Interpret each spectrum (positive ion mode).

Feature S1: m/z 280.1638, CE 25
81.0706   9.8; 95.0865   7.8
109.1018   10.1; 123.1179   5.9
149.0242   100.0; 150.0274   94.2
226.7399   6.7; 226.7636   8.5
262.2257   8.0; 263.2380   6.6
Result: Tentatively 2-O-butan-2-yl 1-O-butyl benzene-1,2-dicarboxylate, CCCCOC(=O)c1ccccc1C(=O)OC(C)CC or a related isomer (C16H22O4, [M+H]+). Likely class: Benzene and substituted derivatives. What was isolated is the M+1 isotope of that ion. Estimated probability 0.51. The spectrum may be mixed. RT = 368 s

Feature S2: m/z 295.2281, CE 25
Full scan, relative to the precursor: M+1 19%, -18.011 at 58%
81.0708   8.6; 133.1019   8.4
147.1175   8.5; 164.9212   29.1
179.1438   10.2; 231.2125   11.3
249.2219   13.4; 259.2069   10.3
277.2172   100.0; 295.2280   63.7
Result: The ion is C18H31O3+. RT = 369 s

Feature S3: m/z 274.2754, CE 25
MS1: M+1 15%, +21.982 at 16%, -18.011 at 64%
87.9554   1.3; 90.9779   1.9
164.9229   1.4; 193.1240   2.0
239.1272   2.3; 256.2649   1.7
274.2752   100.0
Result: Best ion formula, uncertain: C16H36NO2+. RT = 370 s

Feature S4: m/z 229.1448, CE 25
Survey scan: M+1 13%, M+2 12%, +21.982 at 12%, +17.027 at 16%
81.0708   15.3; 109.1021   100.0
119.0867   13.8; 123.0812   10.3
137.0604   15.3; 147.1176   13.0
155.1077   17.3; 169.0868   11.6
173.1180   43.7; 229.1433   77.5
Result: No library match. Ranked ion formulas (unconfirmed): C12H21O4+ (85% of fragment height). Top candidate: [M+H]+ of C12H20O4. Under C12H21O4+: assigned ions: 173.1180 C9H17O3+, 169.0868 C9H13O3+, 155.1077 C9H15O2+, 147.1176 C11H15+, 123.0812 C8H11O+, 119.0867 C9H11+, 109.1021 C8H13+, 81.0708 C6H9+. RT = 370 s

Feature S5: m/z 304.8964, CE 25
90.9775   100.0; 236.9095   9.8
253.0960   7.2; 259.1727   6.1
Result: Likely inorganic or metal-containing ion. This scan alone may not settle the call. Estimated probability 0.78. RT = 370 s

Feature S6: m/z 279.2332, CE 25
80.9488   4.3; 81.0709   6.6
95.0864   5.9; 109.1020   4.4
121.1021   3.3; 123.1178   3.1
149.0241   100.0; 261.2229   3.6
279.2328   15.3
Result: The ion is C18H31O2+. Some main peaks are unassigned, so the spectrum may be mixed. The spectrum may be mixed. RT = 370 s

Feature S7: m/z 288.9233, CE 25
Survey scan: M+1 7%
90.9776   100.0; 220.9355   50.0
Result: Likely inorganic or metal-containing ion. Estimated probability 0.65. RT = 371 s

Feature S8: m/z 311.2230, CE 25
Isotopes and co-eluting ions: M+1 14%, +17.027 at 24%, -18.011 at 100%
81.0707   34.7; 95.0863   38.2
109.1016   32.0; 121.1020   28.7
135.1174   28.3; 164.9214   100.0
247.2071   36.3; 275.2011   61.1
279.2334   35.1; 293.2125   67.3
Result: The ion is C18H31O4+. Estimated probability 0.97. RT = 371 s.
Annotated peaks: 81.0707 C6H9+; 95.0863 C7H11+; 109.1016 C8H13+; 121.1020 C9H13+; 135.1174 C10H15+; 247.2071 C17H27O+ (loss of CH2O2 + H2O); 293.2125 C18H29O3+ (loss of H2O)

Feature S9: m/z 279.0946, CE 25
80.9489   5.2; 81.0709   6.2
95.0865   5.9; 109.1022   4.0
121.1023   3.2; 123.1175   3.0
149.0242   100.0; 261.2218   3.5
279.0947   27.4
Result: Best ion formula, uncertain: C18H16OP+. This scan alone may not settle the call. Some main peaks are unassigned, so the spectrum may be mixed. The spectrum may be mixed. RT = 371 s

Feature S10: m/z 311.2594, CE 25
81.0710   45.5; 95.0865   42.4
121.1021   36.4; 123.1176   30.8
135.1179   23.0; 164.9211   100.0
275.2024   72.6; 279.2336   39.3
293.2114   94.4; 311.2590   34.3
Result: The ion is C19H35O3+. This scan alone may not settle the call. Estimated probability 0.98. The spectrum may be mixed. RT = 371 s.
Annotated peaks: 81.0710 C6H9+; 95.0865 C7H11+; 121.1021 C9H13+; 123.1176 C9H15+; 135.1179 C10H15+; 279.2336 C18H31O2+ (loss of CH4O); 311.2590 C19H35O3+ precursor

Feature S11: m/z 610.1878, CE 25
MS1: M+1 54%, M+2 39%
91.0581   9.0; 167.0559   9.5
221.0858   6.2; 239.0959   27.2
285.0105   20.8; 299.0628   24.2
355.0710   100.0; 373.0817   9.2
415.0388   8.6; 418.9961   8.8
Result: Likely siloxane background ion. Estimated probability 0.95. RT = 372 s

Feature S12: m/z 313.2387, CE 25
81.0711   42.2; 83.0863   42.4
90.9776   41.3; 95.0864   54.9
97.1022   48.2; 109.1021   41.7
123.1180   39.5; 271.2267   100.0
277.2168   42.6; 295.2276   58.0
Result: The ion is C18H33O4+. Estimated probability 0.98. The spectrum may be mixed. RT = 373 s.
Annotated peaks: 81.0711 C6H9+; 83.0863 C6H11+; 95.0864 C7H11+; 97.1022 C7H13+; 109.1021 C8H13+; 123.1180 C9H15+

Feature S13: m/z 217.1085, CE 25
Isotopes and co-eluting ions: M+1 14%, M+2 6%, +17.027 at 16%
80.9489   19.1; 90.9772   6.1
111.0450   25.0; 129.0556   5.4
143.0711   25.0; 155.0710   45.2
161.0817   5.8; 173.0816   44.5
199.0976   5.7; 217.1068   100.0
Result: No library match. No formula scored well. Neutral losses: H2O to 199.0976. Fragments with one fitting formula: 143.0711 C7H11O3+, 129.0556 C6H9O3+, 111.0450 C6H7O2+. RT = 373 s

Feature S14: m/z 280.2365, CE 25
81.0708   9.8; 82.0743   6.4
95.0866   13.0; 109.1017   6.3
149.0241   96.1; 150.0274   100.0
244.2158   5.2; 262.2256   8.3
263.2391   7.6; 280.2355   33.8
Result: The ion is C18H31O2+. What was isolated is the M+1 isotope of that ion. The spectrum may be mixed. RT = 373 s

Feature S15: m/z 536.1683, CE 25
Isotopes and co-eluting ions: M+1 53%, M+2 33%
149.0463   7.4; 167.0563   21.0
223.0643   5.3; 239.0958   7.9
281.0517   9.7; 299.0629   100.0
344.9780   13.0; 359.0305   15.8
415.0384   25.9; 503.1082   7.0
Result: Likely siloxane background ion. Estimated probability 0.95. RT = 373 s

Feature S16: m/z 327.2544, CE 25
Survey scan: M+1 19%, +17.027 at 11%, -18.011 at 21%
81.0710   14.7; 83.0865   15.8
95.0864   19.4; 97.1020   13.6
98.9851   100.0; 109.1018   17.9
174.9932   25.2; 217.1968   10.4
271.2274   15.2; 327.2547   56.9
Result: The ion is C19H35O4+. This scan alone may not settle the call. RT = 374 s

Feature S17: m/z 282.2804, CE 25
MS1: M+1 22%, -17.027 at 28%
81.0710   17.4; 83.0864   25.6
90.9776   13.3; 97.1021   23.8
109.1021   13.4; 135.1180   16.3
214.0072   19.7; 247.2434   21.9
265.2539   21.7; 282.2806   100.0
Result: The ion is C18H36NO+. Likely class: Fatty Acyls. Estimated probability 1.00. RT = 374 s.
Annotated peaks: 81.0710 C6H9+; 83.0864 C6H11+; 97.1021 C7H13+; 109.1021 C8H13+; 135.1180 C10H15+; 247.2434 C18H31+ (loss of H2O + NH3); 265.2539 C18H33O+ (loss of NH3); 282.2806 C18H36NO+ precursor

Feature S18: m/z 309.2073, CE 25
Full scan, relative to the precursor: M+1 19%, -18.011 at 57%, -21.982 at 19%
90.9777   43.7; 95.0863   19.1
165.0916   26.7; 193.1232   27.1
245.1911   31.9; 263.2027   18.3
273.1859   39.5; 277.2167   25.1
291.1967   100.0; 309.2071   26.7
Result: The ion is C18H29O4+. RT = 374 s

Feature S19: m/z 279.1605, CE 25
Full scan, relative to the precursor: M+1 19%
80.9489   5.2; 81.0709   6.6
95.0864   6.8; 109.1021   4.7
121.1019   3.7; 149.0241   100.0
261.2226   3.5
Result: C16H23O4+; most likely C16H22O4 as [M+H]+. No structure assigned. Likely class: Benzene and substituted derivatives. Estimated probability 0.96. RT = 374 s.
Possible structures for C16H22O4 [M+H]+ (probability): 0.30 Dibutyl phthalate, CCCCOC(=O)c1ccccc1C(=O)OCCCC; 0.07 Diisobutyl phthalate, CC(C)COC(=O)c1ccccc1C(=O)OCC(C)C; 0.05 MEHP, CCCCC(CC)COC(=O)c1ccccc1C(=O)O; 0.58 not listed
Annotated peaks: 81.0709 C6H9+; 95.0864 C7H11+; 109.1021 C8H13+; 149.0241 C8H5O3+

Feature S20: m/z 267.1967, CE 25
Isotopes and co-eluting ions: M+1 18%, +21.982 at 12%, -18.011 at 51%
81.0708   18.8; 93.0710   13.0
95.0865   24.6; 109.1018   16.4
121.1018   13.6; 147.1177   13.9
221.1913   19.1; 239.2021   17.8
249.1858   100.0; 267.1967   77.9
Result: The ion is C16H27O3+. Estimated probability 1.00. RT = 375 s.
Annotated peaks: 81.0708 C6H9+; 93.0710 C7H9+; 95.0865 C7H11+; 109.1018 C8H13+; 121.1018 C9H13+; 147.1177 C11H15+; 221.1913 C15H25O+ (loss of CH2O2); 239.2021 C15H27O2+ (loss of CO); 267.1967 C16H27O3+ precursor

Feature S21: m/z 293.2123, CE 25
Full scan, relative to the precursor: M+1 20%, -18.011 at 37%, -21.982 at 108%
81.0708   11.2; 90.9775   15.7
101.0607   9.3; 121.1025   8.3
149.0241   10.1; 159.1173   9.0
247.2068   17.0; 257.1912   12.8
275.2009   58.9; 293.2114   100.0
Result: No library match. No formula scored well. Neutral losses: 2 H2O to 257.1912, CH2O2 to 247.2068. Fragments with one fitting formula: 121.1025 C9H13+, 101.0607 C5H9O2+, 81.0708 C6H9+. RT = 375 s

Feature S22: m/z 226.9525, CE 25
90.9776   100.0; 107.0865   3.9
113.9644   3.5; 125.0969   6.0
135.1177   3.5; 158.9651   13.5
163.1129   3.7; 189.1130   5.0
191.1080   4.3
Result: Likely salt cluster ion: C3HO4F3Na3+. Estimated probability 0.97. The spectrum may be mixed. RT = 376 s

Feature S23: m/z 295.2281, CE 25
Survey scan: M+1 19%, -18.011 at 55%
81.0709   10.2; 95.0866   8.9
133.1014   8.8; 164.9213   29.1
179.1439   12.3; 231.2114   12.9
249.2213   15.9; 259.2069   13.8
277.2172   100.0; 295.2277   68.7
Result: C18H31O3+; most likely C18H30O3 as [M+H]+. No structure assigned. RT = 376 s

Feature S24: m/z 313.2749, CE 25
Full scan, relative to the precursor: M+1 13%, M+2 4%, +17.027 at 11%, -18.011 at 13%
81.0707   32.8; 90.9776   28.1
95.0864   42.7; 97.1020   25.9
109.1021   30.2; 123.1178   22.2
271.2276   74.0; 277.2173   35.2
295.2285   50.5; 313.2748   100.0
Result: The ion is C19H37O3+. May be an in-source fragment. Estimated probability 0.99. RT = 376 s.
Annotated peaks: 81.0707 C6H9+; 95.0864 C7H11+; 97.1020 C7H13+; 109.1021 C8H13+; 123.1178 C9H15+; 313.2748 C19H37O3+ precursor

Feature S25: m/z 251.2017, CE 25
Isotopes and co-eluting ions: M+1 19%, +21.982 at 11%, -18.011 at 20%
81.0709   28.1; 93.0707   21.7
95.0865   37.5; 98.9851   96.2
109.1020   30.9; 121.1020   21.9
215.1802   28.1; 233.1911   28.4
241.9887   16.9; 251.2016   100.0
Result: The ion is C16H27O2+. Estimated probability 1.00. RT = 376 s.
Annotated peaks: 81.0709 C6H9+; 93.0707 C7H9+; 95.0865 C7H11+; 109.1020 C8H13+; 121.1020 C9H13+; 215.1802 C16H23+ (loss of 2 H2O); 233.1911 C16H25O+ (loss of H2O); 251.2016 C16H27O2+ precursor

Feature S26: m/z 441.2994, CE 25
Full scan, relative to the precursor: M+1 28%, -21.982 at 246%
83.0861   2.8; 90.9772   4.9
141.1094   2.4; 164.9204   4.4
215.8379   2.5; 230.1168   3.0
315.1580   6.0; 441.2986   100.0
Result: C26H42NaO4+; most likely C26H42O4 as [M+Na]+. No structure assigned. RT = 376 s

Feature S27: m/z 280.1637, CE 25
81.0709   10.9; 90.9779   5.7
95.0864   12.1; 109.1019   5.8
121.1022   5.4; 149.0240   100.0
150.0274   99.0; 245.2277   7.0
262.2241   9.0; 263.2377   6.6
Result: C16H23O4+; most likely C16H22O4 as [M+H]+. No structure assigned. What was isolated is the M+1 isotope of that ion. Estimated probability 0.93. The spectrum may be mixed. RT = 377 s

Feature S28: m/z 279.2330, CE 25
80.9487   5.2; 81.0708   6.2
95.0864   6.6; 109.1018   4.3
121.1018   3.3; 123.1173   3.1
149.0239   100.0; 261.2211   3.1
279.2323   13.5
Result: The ion is C18H31O2+. Some main peaks are unassigned, so the spectrum may be mixed. The spectrum may be mixed. RT = 377 s

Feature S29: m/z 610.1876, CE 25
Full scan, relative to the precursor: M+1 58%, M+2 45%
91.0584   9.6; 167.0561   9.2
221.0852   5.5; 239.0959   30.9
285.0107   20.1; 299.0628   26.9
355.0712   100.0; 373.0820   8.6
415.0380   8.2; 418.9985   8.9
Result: Likely siloxane background ion. Estimated probability 0.95. RT = 379 s

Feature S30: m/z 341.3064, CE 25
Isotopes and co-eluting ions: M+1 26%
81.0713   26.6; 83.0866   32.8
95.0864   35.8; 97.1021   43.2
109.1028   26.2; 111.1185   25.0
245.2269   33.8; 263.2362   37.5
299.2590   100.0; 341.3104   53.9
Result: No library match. No formula scored well. Fragments with one fitting formula: 97.1021 C7H13+, 95.0864 C7H11+, 83.0866 C6H11+. RT = 379 s

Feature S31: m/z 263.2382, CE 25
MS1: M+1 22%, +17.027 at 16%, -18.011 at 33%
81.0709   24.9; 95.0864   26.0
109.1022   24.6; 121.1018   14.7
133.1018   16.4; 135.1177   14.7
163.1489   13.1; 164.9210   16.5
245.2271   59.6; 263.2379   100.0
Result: The ion is C18H31O+. Likely class: Fatty Acyls. Estimated probability 1.00. RT = 379 s.
Annotated peaks: 81.0709 C6H9+; 95.0864 C7H11+; 109.1022 C8H13+; 121.1018 C9H13+; 133.1018 C10H13+; 135.1177 C10H15+; 163.1489 C12H19+; 263.2379 C18H31O+ precursor

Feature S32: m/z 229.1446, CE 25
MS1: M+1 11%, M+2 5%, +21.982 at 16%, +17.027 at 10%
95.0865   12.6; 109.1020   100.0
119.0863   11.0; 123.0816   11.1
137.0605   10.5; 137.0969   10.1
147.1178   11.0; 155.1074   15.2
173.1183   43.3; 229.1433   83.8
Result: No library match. Ranked ion formulas (unconfirmed): C12H21O4+ (80% of fragment height). Top candidate: [M+H]+ of C12H20O4. Under C12H21O4+: peaks explained: 173.1183 C9H17O3+, 155.1074 C9H15O2+, 147.1178 C11H15+, 137.0969 C9H13O+, 123.0816 C8H11O+, 119.0863 C9H11+, 109.1020 C8H13+, 95.0865 C7H11+. RT = 379 s

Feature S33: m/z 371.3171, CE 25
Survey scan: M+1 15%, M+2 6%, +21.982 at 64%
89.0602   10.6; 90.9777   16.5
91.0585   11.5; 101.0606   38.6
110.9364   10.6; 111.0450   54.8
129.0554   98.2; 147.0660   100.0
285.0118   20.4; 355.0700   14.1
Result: Likely Di(2-ethylhexyl) adipate, CCCCC(CC)COC(=O)CCCCC(=O)OCC(CC)CCCC (C22H42O4, [M+H]+). Likely class: Fatty Acyls. Estimated probability 0.73. RT = 379 s.
Possible structures for C22H42O4 [M+H]+ (probability): 0.73 Di(2-ethylhexyl) adipate, CCCCC(CC)COC(=O)CCCCC(=O)OCC(CC)CCCC; 0.07 Dioctyl adipate, CCCCCCCCOC(=O)CCCCC(=O)OCCCCCCCC; 0.20 not listed
Annotated peaks: 101.0606 C5H9O2+; 111.0450 C6H7O2+; 129.0554 C6H9O3+; 147.0660 C6H11O4+

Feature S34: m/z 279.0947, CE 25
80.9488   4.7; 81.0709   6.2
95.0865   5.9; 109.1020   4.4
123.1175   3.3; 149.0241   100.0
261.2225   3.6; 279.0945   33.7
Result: Best ion formula, uncertain: C18H16OP+. This scan alone may not settle the call. Some main peaks are unassigned, so the spectrum may be mixed. The spectrum may be mixed. RT = 380 s

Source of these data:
Sample origin: Mus musculus
Mass spectrometer: Thermo Q Exactive Plus Orbitrap
Material: liver
Method: positive mode, reversed phase C18
Genotype: wild type
Treatment: high-fat diet
Time: 16 weeks
This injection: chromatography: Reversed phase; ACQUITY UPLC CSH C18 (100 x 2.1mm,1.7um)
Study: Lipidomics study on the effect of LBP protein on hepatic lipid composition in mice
